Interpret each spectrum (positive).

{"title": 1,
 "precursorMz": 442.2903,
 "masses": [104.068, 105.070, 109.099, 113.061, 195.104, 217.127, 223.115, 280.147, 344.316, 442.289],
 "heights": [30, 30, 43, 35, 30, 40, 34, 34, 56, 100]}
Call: Neutral losses: H3PO4 to 344.316. By mass alone: 113.061 C6H9O2+, 105.070 C8H9+. RT = 5.2 min

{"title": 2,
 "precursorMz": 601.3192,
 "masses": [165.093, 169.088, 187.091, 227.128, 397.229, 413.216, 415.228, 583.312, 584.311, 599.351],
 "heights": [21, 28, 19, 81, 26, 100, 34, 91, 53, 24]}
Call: Neutral losses: H2O to 583.312. RT = 5.1 min

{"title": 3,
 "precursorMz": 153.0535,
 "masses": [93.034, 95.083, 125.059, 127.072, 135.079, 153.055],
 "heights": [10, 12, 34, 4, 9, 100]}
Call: C8H9O3+; most likely C8H8O3 as [M+H]+. No structure assigned. Estimated probability 0.83. RT = 2.4 min.
Peak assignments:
- 153.055 precursor
- 125.059 C7H9O2+ (CO lost)
- 93.034 C6H5O+ (C2H4O2 lost)

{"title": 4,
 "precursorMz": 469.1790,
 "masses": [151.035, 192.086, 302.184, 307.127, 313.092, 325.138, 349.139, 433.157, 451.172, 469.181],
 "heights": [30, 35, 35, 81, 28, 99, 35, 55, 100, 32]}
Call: Neutral losses: 2 H2O to 433.157, C6H10O5 to 307.127. Candidate ion formulas, none certain: C21H29N2O10+ (80% of fragment height). RT = 2.9 min

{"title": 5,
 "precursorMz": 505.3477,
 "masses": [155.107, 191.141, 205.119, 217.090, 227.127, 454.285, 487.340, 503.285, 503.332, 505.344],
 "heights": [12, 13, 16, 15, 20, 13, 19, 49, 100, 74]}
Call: Neutral losses: H2O to 487.340. By mass alone: 155.107 C9H15O2+. RT = 5.3 min

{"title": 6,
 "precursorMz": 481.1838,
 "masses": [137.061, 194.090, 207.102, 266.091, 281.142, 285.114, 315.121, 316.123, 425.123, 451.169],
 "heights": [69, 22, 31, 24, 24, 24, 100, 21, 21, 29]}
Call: Neutral losses: C4H8 to 425.123. RT = 2.6 min

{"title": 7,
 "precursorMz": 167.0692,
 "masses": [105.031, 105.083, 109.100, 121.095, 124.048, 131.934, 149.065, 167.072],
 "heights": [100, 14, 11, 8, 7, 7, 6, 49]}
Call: Best ion formula, uncertain: C9H11O3+. A better scan would help confirm this. Much of the strong signal is not assigned to this ion. RT = 3.0 min

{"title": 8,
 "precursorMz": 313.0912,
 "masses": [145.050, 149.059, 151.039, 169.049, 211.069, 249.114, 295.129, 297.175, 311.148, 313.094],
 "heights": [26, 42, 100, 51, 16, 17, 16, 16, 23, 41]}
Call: Best ion formula, uncertain: C14H17O8+. RT = 2.9 min

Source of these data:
Acquired on: maXis
Study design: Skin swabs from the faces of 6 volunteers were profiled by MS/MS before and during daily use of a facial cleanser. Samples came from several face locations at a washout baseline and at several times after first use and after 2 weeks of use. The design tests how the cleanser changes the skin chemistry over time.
Run type: blank
Project: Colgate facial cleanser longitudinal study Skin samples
